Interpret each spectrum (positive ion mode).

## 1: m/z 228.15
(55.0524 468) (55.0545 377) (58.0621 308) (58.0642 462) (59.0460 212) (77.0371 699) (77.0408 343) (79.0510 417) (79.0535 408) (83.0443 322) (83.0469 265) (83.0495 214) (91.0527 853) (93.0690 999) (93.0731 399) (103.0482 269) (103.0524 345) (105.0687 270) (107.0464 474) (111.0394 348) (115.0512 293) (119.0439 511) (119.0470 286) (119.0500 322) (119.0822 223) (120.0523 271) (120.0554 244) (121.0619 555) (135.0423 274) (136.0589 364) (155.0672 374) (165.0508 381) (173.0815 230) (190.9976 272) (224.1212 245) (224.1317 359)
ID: Low-mass fragments fit 120.0554 C6H6N3+, 55.0545 C4H7+. RT 6.0 min.

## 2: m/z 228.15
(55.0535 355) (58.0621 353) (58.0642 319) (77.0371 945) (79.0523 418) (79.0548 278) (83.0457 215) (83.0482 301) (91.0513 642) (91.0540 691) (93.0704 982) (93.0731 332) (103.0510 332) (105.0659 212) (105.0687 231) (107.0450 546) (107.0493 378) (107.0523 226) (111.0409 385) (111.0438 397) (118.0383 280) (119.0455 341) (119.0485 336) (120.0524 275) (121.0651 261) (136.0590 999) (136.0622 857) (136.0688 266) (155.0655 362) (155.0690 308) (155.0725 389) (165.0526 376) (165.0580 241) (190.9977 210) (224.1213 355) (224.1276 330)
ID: Low-mass fragments fit 93.0704 C7H9+, 91.0540 C7H7+. Often a marker: 91.0540 (benzyl or tropylium); isomers are possible. RT 6.1 min.

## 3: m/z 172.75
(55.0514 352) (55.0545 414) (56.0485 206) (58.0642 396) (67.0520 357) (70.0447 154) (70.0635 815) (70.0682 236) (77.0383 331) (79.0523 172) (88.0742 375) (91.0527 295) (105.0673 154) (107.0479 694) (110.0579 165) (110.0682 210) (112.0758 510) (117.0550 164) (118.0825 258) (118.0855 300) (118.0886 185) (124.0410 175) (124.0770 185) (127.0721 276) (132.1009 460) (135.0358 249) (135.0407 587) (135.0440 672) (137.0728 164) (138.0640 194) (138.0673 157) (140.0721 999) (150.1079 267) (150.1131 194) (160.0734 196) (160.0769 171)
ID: Unassigned. RT 6.1 min.

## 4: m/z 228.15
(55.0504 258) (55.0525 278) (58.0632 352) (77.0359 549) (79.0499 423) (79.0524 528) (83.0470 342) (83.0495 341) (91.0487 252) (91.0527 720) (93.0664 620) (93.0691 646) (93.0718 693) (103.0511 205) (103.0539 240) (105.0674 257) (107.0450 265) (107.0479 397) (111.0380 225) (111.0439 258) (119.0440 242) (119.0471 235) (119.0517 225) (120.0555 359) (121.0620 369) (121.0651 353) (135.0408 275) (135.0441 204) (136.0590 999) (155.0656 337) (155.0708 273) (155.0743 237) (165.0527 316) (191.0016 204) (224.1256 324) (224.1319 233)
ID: Low-mass fragments fit 120.0555 C6H6N3+, 103.0539 C8H7+. RT 6.1 min.

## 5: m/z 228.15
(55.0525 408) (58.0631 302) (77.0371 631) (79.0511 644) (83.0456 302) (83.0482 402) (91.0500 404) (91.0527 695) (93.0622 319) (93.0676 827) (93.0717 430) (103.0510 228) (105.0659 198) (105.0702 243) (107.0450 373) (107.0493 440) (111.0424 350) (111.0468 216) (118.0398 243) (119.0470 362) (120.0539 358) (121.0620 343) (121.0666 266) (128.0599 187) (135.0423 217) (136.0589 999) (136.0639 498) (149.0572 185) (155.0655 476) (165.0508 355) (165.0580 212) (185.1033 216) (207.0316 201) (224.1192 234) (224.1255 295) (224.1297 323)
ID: Low-mass fragments fit 118.0398 C6H4N3+, 105.0702 C8H9+. RT 6.1 min.

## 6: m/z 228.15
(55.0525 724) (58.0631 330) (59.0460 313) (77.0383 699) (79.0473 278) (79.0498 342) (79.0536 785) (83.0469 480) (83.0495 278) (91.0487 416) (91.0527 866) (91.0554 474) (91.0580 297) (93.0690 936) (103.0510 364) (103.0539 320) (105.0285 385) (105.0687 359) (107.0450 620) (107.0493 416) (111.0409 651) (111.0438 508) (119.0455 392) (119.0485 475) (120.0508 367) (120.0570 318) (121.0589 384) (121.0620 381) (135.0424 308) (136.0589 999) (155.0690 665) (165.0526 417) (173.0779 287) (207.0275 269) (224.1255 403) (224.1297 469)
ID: Low-mass fragments fit 103.0539 C8H7+, 77.0383 C6H5+. RT 6.1 min.

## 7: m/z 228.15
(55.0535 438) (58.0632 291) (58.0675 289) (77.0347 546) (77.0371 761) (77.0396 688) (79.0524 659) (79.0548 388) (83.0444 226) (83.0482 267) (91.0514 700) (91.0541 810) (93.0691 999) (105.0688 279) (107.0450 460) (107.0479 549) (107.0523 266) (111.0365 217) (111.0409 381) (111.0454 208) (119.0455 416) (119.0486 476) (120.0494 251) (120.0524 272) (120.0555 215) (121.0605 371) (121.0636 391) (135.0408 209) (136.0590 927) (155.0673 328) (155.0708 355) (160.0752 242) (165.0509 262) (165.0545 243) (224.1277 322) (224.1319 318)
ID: Low-mass fragments fit 120.0555 C6H6N3+, 91.0541 C7H7+. Often a marker: 91.0541 (benzyl or tropylium); isomers are possible. RT 6.1 min.

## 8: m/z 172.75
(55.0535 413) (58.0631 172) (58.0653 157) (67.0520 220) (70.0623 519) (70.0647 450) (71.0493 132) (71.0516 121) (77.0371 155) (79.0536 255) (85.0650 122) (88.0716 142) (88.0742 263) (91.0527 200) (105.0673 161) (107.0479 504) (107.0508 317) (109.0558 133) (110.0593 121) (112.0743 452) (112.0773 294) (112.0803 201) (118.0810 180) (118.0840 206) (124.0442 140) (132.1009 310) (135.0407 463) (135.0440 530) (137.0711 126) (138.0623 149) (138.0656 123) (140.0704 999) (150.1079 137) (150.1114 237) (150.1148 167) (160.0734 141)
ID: Unknown. RT 6.1 min.

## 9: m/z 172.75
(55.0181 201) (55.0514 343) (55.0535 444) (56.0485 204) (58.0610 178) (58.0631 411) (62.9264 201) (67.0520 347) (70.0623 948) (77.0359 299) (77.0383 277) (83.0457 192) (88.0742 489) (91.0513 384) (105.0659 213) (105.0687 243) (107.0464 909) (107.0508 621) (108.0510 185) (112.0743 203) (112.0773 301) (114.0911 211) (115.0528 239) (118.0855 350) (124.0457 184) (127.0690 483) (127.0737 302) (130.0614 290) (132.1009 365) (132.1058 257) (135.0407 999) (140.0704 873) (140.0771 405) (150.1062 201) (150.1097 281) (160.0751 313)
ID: Unknown. RT 6.1 min.

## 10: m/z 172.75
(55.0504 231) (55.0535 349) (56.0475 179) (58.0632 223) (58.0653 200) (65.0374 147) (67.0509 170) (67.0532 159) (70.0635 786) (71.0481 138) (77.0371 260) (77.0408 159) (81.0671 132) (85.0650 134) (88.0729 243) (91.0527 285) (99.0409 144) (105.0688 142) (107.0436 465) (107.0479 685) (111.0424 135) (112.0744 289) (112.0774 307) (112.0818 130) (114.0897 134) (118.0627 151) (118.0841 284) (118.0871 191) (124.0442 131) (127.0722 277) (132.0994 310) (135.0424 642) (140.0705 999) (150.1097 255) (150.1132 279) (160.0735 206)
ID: Unknown. RT 6.1 min.

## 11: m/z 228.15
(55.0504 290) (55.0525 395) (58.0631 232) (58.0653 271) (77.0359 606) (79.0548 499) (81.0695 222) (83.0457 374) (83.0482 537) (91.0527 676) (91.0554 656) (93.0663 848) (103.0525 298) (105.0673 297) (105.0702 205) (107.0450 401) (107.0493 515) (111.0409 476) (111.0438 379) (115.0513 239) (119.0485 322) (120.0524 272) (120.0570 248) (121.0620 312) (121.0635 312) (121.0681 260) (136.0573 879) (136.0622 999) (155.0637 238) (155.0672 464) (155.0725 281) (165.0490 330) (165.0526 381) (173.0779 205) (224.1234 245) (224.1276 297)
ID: Low-mass fragments fit 105.0702 C8H9+, 81.0695 C6H9+, 58.0653 C3H8N+. RT 6.1 min.

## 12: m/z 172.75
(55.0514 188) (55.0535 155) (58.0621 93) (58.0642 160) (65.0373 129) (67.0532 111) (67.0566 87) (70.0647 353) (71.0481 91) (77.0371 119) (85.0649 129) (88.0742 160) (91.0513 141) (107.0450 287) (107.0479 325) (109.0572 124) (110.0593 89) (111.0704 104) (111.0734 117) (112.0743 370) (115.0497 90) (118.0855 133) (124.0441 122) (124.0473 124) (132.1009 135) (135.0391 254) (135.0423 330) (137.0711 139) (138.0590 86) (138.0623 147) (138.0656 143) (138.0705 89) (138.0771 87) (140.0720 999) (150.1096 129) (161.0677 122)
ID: Unassigned. RT 6.0 min.

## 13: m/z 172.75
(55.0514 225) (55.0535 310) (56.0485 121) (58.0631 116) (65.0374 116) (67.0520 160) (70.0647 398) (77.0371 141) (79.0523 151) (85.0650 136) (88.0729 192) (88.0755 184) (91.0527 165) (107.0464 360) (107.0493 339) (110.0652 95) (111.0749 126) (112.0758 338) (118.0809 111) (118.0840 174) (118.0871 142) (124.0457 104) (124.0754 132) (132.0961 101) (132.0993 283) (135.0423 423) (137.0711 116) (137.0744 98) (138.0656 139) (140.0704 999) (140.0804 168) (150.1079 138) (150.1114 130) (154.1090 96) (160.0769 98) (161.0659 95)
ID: Not annotated. RT 6.1 min.

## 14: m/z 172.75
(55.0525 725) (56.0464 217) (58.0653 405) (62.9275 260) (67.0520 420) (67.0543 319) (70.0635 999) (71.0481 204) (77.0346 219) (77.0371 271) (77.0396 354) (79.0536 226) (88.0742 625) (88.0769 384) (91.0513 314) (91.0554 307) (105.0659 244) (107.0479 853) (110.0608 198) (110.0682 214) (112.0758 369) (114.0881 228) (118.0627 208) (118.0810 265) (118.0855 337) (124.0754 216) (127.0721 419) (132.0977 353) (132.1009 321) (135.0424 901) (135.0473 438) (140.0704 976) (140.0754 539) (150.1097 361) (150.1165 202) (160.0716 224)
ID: Unknown. RT 6.1 min.

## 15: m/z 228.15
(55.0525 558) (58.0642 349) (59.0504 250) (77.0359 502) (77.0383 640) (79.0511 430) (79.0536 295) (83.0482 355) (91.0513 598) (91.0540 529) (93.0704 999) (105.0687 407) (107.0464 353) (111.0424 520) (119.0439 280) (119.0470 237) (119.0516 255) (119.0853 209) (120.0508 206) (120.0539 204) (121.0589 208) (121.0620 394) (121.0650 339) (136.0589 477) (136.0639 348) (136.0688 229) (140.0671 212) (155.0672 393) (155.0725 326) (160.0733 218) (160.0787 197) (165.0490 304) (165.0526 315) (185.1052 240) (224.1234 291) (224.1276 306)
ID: Low-mass fragments fit 119.0853 C9H11+, 93.0704 C7H9+, 91.0540 C7H7+, 77.0383 C6H5+. Often a marker: 91.0540 (benzyl or tropylium); isomers are possible. RT 6.1 min.

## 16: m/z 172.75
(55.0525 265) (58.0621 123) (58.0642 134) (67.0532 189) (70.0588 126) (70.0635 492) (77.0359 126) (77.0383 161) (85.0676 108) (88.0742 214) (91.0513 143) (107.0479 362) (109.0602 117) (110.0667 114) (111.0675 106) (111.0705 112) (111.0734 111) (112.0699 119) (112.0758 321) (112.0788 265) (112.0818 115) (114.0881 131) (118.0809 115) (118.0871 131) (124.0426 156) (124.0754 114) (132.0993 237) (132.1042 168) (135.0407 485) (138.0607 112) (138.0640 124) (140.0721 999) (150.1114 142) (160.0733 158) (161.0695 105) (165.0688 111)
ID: Not annotated. RT 6.1 min.

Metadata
Organism listed for the study: Water
Method: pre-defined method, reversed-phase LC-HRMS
Material: river water passive sampler extract
Keywords: Network
Accession: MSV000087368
